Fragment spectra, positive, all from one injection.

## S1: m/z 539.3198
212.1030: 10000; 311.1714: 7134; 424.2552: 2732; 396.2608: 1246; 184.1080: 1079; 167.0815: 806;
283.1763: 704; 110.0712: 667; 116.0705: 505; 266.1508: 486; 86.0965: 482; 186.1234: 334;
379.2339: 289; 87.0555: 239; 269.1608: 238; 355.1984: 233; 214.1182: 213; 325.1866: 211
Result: Fragments with one fitting formula: 167.0815 C8H11N2O2+, 116.0705 C5H10NO2+, 110.0712 C5H8N3+. Ranked ion formulas (unconfirmed): C25H43N6O7+ (100% of fragment height). Retention 3.8 min.

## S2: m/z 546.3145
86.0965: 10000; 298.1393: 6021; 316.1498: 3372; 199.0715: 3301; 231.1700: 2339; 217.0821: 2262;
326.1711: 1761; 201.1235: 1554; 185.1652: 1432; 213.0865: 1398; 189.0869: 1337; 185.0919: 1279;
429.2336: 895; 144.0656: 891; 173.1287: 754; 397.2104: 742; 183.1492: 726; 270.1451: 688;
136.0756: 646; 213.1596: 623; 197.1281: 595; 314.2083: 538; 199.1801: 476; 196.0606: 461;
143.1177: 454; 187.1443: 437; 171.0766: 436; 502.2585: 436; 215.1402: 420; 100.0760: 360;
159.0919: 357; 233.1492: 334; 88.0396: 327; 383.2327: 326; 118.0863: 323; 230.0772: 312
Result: Fragments with one fitting formula: 173.1287 C8H17N2O2+, 144.0656 C6H10NO3+, 136.0756 C8H10NO+, 86.0965 C5H12N+. Possible markers: 86.0965 (leucine or isoleucine immonium). Retention 3.8 min.

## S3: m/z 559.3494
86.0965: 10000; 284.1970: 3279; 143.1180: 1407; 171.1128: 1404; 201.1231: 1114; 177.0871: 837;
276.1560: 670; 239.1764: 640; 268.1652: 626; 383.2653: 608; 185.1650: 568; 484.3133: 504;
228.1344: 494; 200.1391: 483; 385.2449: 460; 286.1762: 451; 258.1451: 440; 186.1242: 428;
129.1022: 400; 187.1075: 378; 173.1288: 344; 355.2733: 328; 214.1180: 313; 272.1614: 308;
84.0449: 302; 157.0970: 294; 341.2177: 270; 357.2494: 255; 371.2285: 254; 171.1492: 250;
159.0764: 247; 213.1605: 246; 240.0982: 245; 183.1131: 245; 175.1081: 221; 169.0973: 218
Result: Ion formula probably C30H47N4O6+. Estimated probability 0.62. Retention 3.8 min.
Annotated peaks: 86.0965 = C5H12N+; 129.1022 = C6H13N2O+; 143.1180 = C7H15N2O+; 171.1128 = C8H15N2O2+; 177.0871 = C6H13N2O4+; 185.1650 = C10H21N2O+; 186.1242 = C8H16N3O2+; 200.1391 = C9H18N3O2+; 201.1231 = C9H17N2O3+; 228.1344 = C10H18N3O3+; 239.1764 = C13H23N2O2+; 258.1451 = C11H20N3O4+; 268.1652 = C13H22N3O3+; 276.1560 = C11H22N3O5+; 284.1970 = C14H26N3O3+; 286.1762 = C13H24N3O4+; 383.2653 = C19H35N4O4+ (loss of C11H12O2); 385.2449 = C18H33N4O5+ (loss of C12H14O)

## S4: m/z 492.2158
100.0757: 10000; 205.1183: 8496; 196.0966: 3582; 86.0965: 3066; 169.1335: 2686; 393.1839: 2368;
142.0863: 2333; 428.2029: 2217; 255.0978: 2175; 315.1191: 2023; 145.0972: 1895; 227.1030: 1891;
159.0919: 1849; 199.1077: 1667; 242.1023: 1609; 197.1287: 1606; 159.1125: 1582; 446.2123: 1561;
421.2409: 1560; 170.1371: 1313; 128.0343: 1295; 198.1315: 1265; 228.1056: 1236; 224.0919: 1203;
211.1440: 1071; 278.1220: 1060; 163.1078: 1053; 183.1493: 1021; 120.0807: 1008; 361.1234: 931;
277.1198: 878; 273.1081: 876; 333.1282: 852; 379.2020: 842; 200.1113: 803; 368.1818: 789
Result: Fragments with one fitting formula: 169.1335 C9H17N2O+, 163.1078 C6H15N2O3+, 159.1125 C7H15N2O2+, 159.0919 C10H11N2+, 145.0972 C6H13N2O2+, 142.0863 C7H12NO2+, 128.0343 C5H6NO3+, 120.0807 C8H10N+, 100.0757 C5H10NO+, 86.0965 C5H12N+. Possible markers: 159.0919 (tryptophan immonium), 86.0965 (leucine or isoleucine immonium). Retention 3.9 min.

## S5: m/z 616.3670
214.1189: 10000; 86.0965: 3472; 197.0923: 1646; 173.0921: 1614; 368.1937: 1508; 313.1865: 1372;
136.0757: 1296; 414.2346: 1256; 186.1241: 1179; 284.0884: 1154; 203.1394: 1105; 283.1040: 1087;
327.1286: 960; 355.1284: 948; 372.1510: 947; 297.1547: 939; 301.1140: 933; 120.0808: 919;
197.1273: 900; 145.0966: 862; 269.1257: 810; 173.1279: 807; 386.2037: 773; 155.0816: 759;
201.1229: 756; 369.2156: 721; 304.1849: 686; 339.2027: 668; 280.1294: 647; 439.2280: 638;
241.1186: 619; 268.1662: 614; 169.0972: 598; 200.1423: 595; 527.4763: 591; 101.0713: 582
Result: Ion formula probably C27H50N7O9+. Estimated probability 0.63. Retention 3.9 min.
Annotated peaks: 86.0965 = C5H12N+; 101.0713 = C4H9N2O+; 120.0808 = C8H10N+; 136.0757 = C8H10NO+; 145.0966 = C6H13N2O2+; 155.0816 = C7H11N2O2+; 169.0972 = C8H13N2O2+; 173.0921 = C7H13N2O3+; 173.1279 = C8H17N2O2+; 186.1241 = C8H16N3O2+; 197.0923 = C9H13N2O3+; 201.1229 = C9H17N2O3+; 203.1394 = C9H19N2O3+; 214.1189 = C9H16N3O3+; 241.1186 = C11H17N2O4+; 268.1662 = C13H22N3O3+; 280.1294 = C13H18N3O4+; 283.1040 = C11H15N4O5+; 297.1547 = C12H25O8+; 301.1140 = C11H17N4O6+; 339.2027 = C16H27N4O4+; 368.1937 = C16H26N5O5+; 372.1510 = C14H22N5O7+; 386.2037 = C16H28N5O6+; 414.2346 = C18H32N5O6+

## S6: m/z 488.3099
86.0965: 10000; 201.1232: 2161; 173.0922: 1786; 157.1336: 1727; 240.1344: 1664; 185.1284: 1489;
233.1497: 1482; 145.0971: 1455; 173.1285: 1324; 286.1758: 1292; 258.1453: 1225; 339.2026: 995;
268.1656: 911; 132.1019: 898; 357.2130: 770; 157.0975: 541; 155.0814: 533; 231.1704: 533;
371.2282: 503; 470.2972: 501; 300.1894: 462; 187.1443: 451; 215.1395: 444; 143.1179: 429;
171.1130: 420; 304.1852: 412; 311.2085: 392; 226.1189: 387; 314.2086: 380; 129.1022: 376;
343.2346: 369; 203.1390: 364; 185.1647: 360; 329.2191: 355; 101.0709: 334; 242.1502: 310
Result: Fragments with one fitting formula: 173.1285 C8H17N2O2+, 173.0922 C7H13N2O3+, 157.1336 C8H17N2O+, 157.0975 C7H13N2O2+, 155.0814 C7H11N2O2+, 145.0971 C6H13N2O2+, 132.1019 C6H14NO2+, 86.0965 C5H12N+. Possible markers: 86.0965 (leucine or isoleucine immonium). Retention 3.9 min.

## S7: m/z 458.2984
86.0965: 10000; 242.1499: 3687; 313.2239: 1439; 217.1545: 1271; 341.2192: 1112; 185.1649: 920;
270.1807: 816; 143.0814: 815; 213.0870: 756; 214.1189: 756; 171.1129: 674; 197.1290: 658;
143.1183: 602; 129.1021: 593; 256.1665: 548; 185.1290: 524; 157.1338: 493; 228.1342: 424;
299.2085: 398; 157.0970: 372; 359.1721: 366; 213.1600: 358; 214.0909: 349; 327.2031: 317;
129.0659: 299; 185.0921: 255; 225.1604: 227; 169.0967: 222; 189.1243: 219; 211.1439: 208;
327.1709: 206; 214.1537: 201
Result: C21H40N5O6+; most likely C21H39N5O6 as [M+H]+. No structure assigned. A better scan would help confirm this. Estimated probability 0.85. Retention 3.9 min.
Annotated peaks: 86.0965 = C5H12N+; 129.1021 = C6H13N2O+; 143.0814 = C6H11N2O2+; 143.1183 = C7H15N2O+; 157.1338 = C8H17N2O+; 171.1129 = C8H15N2O2+; 185.1290 = C9H17N2O2+; 185.1649 = C10H21N2O+; 197.1290 = C10H17N2O2+; 213.0870 = C9H13N2O4+; 214.1189 = C9H16N3O3+; 217.1545 = C10H21N2O3+; 228.1342 = C10H18N3O3+; 242.1499 = C11H20N3O3+; 270.1807 = C13H24N3O3+ (loss of C8H16N2O3); 313.2239 = C15H29N4O3+ (loss of C6H11NO3); 341.2192 = C16H29N4O4+ (loss of C5H11NO2)

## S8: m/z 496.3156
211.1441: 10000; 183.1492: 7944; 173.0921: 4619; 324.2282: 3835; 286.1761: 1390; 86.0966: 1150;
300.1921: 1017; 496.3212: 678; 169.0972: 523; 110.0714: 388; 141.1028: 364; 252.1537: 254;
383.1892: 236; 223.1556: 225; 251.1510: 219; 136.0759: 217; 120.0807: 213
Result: Fragments with one fitting formula: 173.0921 C7H13N2O3+, 169.0972 C8H13N2O2+, 86.0966 C5H12N+. Retention 4.0 min.

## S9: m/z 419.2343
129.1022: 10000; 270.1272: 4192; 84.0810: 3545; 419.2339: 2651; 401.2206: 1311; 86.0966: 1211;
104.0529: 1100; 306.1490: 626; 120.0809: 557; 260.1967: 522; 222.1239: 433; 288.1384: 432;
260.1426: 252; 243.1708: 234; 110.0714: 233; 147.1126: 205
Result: Fragments with one fitting formula: 129.1022 C6H13N2O+, 120.0809 C8H10N+, 86.0966 C5H12N+, 84.0810 C5H10N+. Possible markers: 84.0810 (lysine or pipecolate immonium). Ranked ion formulas (unconfirmed): C26H31N2O3+ (68% of fragment height); C23H32FN2O4+ (71% of fragment height). Retention 4.0 min.

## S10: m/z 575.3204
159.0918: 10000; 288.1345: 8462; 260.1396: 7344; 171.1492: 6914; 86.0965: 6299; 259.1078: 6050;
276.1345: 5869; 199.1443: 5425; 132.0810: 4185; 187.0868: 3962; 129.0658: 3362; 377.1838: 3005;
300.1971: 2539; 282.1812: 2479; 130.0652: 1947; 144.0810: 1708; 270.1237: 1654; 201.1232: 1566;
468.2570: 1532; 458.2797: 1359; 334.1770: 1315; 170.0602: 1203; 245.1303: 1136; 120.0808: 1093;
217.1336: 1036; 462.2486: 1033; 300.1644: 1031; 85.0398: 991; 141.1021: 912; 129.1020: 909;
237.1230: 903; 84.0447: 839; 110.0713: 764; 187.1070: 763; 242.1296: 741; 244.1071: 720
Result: Fragments with one fitting formula: 171.1492 C9H19N2O+, 159.0918 C10H11N2+, 144.0810 C10H10N+, 141.1021 C7H13N2O+, 132.0810 C9H10N+, 130.0652 C9H8N+, 129.1020 C6H13N2O+, 129.0658 C5H9N2O2+, 120.0808 C8H10N+, 110.0713 C5H8N3+, 86.0965 C5H12N+, 85.0398 C3H5N2O+, 84.0447 C4H6NO+. Possible markers: 159.0918 (tryptophan immonium), 130.0652 (indole methylene), 86.0965 (leucine or isoleucine immonium). Ranked ion formulas (unconfirmed): C27H48ClN4O7+ (100% of fragment height). Retention 4.0 min.

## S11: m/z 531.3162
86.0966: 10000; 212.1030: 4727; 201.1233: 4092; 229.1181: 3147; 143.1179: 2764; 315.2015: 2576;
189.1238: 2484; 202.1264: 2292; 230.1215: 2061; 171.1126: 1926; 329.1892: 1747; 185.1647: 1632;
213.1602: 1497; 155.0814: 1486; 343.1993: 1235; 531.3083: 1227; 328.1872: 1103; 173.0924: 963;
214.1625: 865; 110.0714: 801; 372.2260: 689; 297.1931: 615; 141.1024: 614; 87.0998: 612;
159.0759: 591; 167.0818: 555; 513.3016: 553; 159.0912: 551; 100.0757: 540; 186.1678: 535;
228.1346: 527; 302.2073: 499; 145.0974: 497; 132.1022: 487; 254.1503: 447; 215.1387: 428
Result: Fragments with one fitting formula: 173.0924 C7H13N2O3+, 171.1126 C8H15N2O2+, 167.0818 C8H11N2O2+, 159.0912 C10H11N2+, 155.0814 C7H11N2O2+, 143.1179 C7H15N2O+, 141.1024 C7H13N2O+, 110.0714 C5H8N3+, 100.0757 C5H10NO+, 86.0966 C5H12N+. Possible markers: 86.0966 (leucine or isoleucine immonium). Retention 4.0 min.

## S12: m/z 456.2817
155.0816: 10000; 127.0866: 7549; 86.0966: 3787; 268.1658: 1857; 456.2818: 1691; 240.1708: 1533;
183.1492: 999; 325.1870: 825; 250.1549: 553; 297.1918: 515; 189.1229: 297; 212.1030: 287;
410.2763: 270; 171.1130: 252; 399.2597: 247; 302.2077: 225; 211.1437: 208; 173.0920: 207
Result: [M+H]+ of C21H37N5O6; a weak lead is CCC(C)C(NC(=O)CNC(=O)C(CC(C)C)NC(=O)C1CCCN1C(=O)CN)C(=O)O or something close to it. Class: Polypeptides. Estimated probability 0.52. Retention 4.0 min.
Annotated peaks: 86.0966 = C5H12N+; 127.0866 = C6H11N2O+; 155.0816 = C7H11N2O2+; 183.1492 = C10H19N2O+; 240.1708 = C12H22N3O2+; 250.1549 = C13H20N3O2+; 268.1658 = C13H22N3O3+ (loss of C8H16N2O3); 297.1918 = C14H25N4O3+ (loss of C7H13NO3); 325.1870 = C15H25N4O4+ (loss of C6H13NO2); 456.2818 = C21H38N5O6+ precursor
Chance of each structure for C21H37N5O6 [M+H]+: CCC(C)C(NC(=O)CNC(=O)C(CC(C)C)NC(=O)C1CCCN1C(=O)CN)C(=O)O (0.24); CC(C)CC(NC(=O)CNC(=O)C(CC(C)C)NC(=O)C1CCCN1C(=O)CN)C(=O)O (0.16); something else (0.60)

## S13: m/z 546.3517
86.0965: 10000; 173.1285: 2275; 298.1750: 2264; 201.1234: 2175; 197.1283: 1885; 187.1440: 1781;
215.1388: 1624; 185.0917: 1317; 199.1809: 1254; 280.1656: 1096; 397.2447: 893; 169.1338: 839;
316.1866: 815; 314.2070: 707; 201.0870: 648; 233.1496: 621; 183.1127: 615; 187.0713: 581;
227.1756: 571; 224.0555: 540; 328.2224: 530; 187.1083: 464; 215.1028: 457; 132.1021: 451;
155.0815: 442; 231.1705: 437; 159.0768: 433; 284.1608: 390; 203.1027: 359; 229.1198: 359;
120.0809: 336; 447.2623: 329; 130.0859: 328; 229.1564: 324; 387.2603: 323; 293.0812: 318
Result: Ion formula probably C25H48N5O8+. Estimated probability 0.56. Retention 4.1 min.
Annotated peaks: 86.0965 = C5H12N+; 132.1021 = C6H14NO2+; 155.0815 = C7H11N2O2+; 159.0768 = C6H11N2O3+; 169.1338 = C9H17N2O+; 173.1285 = C8H17N2O2+; 183.1127 = C9H15N2O2+; 185.0917 = C8H13N2O3+; 187.0713 = C7H11N2O4+; 187.1083 = C8H15N2O3+; 187.1440 = C9H19N2O2+; 197.1283 = C10H17N2O2+; 199.1809 = C11H23N2O+; 201.0870 = C8H13N2O4+; 201.1234 = C9H17N2O3+; 215.1028 = C9H15N2O4+; 215.1388 = C10H19N2O3+; 224.0555 = C10H10NO5+; 227.1756 = C12H23N2O2+; 231.1705 = C11H23N2O3+; 233.1496 = C10H21N2O4+; 280.1656 = C14H22N3O3+; 314.2070 = C15H28N3O4+; 316.1866 = C14H26N3O5+; 328.2224 = C16H30N3O4+; 397.2447 = C19H33N4O5+ (loss of C6H15NO3)

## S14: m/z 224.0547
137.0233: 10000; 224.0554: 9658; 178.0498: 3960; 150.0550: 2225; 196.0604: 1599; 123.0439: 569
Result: Ion formula probably C10H10NO5+. Estimated probability 0.64. Retention 4.1 min.
Annotated peaks: 123.0439 = C7H7O2+ (loss of C3H3NO3); 137.0233 = C7H5O3+ (loss of C3H5NO2); 150.0550 = C8H8NO2+ (loss of C2H2O3); 178.0498 = C9H8NO3+ (loss of CH2O2); 196.0604 = C9H10NO4+ (loss of CO); 224.0554 = C10H10NO5+ precursor
Chance of each structure: N-(2,3-Dihydroxybenzoyl)-serine, O=C(NC(CO)C(=O)O)c1cccc(O)c1O as [M+H-H2O]+ (0.08); O=C(O)C1COC(c2cccc(O)c2O)=N1 as [M+H]+ (in silico) (0.05); something else (0.87)

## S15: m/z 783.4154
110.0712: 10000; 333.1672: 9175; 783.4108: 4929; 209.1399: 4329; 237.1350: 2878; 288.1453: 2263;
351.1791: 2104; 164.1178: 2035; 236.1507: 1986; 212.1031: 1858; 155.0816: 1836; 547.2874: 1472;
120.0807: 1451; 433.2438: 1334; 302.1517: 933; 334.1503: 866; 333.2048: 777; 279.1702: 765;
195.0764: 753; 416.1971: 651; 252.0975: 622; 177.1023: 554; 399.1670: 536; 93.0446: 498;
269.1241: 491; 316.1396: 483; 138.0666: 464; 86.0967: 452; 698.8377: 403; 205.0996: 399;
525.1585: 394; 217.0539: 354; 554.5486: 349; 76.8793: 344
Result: Fragments with one fitting formula: 164.1178 C9H14N3+, 155.0816 C7H11N2O2+, 120.0807 C8H10N+, 110.0712 C5H8N3+. Possible markers: 110.0712 (histidine immonium). Retention 4.1 min.

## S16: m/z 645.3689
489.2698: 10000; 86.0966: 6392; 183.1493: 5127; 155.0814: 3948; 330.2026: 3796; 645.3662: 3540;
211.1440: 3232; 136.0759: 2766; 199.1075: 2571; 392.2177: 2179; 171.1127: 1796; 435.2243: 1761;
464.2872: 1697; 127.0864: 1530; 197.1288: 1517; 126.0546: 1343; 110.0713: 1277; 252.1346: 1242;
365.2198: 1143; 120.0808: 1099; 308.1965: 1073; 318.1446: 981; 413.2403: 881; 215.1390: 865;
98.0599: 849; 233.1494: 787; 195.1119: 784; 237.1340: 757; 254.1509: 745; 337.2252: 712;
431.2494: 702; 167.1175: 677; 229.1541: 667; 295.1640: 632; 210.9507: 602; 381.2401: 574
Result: Fragments with one fitting formula: 171.1127 C8H15N2O2+, 167.1175 C9H15N2O+, 155.0814 C7H11N2O2+, 136.0759 C8H10NO+, 127.0864 C6H11N2O+, 126.0546 C6H8NO2+, 120.0808 C8H10N+, 110.0713 C5H8N3+, 98.0599 C5H8NO+, 86.0966 C5H12N+. Possible markers: 136.0759 (tyrosine immonium), 86.0966 (leucine or isoleucine immonium). Retention 4.1 min.

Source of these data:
Species: Escherichia coli
Mass spectrometer: Q Exactive
Preparation in this study: Extracts of bacterial cultures analysed by LC-MS/MS on a Q Exactive for feature-based molecular networking.
Strain: Nissle
Project: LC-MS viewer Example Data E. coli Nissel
